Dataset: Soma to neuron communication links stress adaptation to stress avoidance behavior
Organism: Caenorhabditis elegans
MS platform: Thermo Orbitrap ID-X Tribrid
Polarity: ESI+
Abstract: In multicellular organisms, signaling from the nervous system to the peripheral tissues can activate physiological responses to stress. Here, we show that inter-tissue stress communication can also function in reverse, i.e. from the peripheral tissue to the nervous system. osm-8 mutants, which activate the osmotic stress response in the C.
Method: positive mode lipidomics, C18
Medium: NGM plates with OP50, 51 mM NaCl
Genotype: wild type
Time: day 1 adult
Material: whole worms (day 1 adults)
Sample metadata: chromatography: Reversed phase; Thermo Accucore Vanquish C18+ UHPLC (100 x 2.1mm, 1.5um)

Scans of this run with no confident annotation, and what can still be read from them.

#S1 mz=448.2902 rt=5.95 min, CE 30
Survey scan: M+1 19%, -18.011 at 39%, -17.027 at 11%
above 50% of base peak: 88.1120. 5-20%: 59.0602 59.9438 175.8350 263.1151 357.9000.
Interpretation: Fragments with one fitting formula: 88.1120 C5H14N+, 59.0602 C2H7N2+.

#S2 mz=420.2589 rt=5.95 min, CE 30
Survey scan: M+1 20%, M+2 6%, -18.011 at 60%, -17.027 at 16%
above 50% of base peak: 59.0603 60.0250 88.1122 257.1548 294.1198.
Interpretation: Tentative composition C20H38NO8+. This scan alone may not settle the call.

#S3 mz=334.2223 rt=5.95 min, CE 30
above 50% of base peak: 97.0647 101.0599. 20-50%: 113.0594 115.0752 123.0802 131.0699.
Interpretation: C16H32NO6+; most likely C16H28O6 as [M+NH4]+. No structure assigned. The spectrum may be mixed.
Annotated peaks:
  131.0699 C6H11O3+
  123.0802 C8H11O+
  115.0752 C6H11O2+
  113.0594 C6H9O2+
  101.0599 C5H9O2+
  97.0647 C6H9O+

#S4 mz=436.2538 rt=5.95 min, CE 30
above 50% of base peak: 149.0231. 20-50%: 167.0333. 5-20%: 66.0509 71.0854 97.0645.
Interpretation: Fragments with one fitting formula: 97.0645 C6H9O+, 71.0854 C5H11+. The spectrum may be mixed.

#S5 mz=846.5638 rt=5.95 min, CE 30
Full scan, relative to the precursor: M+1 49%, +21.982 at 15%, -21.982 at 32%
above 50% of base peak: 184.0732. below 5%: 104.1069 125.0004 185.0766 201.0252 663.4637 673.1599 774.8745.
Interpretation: Likely the lipid PC 40:8;O (C48H80NO9P, [M+H]+).
Annotated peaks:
  184.0732 C5H15NO4P+

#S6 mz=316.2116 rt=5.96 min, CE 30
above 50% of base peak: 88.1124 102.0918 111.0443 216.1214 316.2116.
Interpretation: Tentative composition C16H30NO5+. The spectrum may be mixed.
Possible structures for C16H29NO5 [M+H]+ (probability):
  0.18 COC(=O)CCC(=O)OCCN1C(C)(C)CC(O)CC1(C)C
  0.82 none of these
Annotated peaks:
  316.2116 C16H30NO5+ precursor
  111.0443 C6H7O2+
  102.0918 C5H12NO+
  88.1124 C5H14N+

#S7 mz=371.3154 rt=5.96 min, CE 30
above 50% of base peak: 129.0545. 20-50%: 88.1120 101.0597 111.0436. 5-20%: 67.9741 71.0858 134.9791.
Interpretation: [M+H]+ of C22H42O4; a weak lead is Dioctyl adipate, CCCCCCCCOC(=O)CCCCC(=O)OCCCCCCCC or something close to it. The spectrum may be mixed.
Possible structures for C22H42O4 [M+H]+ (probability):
  0.30 Di(2-ethylhexyl) adipate, CCCCC(CC)COC(=O)CCCCC(=O)OCC(CC)CCCC
  0.10 Dioctyl adipate, CCCCCCCCOC(=O)CCCCC(=O)OCCCCCCCC
  0.60 none of these
Annotated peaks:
  129.0545 C6H9O3+
  111.0436 C6H7O2+
  101.0597 C5H9O2+
  71.0858 C5H11+

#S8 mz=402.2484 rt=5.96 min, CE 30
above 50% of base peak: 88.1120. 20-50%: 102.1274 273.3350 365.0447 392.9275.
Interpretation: Tentative composition C20H36NO7+. Another ion of the same compound would help confirm this. The spectrum may be mixed.
Annotated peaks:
  102.1274 C6H16N+
  88.1120 C5H14N+

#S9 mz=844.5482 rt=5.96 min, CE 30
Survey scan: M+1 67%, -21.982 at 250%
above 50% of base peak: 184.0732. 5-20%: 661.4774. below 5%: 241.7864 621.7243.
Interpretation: C48H79NO9P+; most likely C48H78NO9P as [M+H]+. No structure assigned.
Annotated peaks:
  661.4774 C36H70O8P+
  184.0732 C5H15NO4P+

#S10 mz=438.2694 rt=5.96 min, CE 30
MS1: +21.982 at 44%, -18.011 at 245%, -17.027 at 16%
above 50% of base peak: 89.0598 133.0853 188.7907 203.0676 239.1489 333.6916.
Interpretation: Tentative composition C20H40NO9+. This scan alone may not settle the call.
Annotated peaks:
  239.1489 C10H23O6+
  133.0853 C6H13O3+
  89.0598 C4H9O2+

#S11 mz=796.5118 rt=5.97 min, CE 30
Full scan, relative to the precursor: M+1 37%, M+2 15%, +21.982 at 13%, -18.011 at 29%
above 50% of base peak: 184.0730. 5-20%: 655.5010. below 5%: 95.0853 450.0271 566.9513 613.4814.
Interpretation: Tentatively the lipid PS 37:5 (C43H74NO10P, [M+H]+).
Annotated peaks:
  613.4814 C39H65O5+
  184.0730 C5H15NO4P+

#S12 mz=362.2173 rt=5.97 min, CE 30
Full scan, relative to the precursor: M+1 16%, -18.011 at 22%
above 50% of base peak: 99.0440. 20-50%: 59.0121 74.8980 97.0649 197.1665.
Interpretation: Ion formula C17H32NO7+; adduct and structure open. This scan alone may not settle the call.
Annotated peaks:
  99.0440 C5H7O2+
  97.0649 C6H9O+
  59.0121 C2H3O2+

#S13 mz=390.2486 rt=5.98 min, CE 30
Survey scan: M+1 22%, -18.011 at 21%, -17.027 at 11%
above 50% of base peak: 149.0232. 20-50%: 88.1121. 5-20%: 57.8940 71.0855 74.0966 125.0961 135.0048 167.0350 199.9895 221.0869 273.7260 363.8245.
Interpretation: Tentative composition C19H36NO7+. Another ion of the same compound would help confirm this.
Annotated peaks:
  149.0232 C8H5O3+
  125.0961 C8H13O+
  88.1121 C5H14N+
  74.0966 C4H12N+
  71.0855 C5H11+

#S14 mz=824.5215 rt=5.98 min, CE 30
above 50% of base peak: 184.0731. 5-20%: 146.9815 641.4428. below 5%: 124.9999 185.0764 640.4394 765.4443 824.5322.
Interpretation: Tentative composition C46H76NNaO8P+. This scan alone may not settle the call. The spectrum may be mixed.
Annotated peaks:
  146.9815 C2H5NaO4P+

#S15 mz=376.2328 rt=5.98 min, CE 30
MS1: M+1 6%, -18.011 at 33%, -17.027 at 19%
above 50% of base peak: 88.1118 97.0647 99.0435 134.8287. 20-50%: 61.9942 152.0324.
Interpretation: Tentative composition C18H34NO7+. This scan alone may not settle the call.
Annotated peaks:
  99.0435 C5H7O2+
  97.0647 C6H9O+
  88.1118 C5H14N+

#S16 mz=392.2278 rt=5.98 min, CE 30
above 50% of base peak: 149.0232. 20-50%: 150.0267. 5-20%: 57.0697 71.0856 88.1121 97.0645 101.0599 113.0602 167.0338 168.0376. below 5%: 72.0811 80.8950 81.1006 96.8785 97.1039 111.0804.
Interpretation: Tentative composition C18H34NO8+. Another ion of the same compound would help confirm this. The spectrum may be mixed.
Annotated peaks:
  167.0338 C8H7O4+
  149.0232 C8H5O3+
  113.0602 C6H9O2+
  111.0804 C7H11O+
  101.0599 C5H9O2+
  97.0645 C6H9O+
  88.1121 C5H14N+
  72.0811 C4H10N+
  71.0856 C5H11+
  57.0697 C4H9+
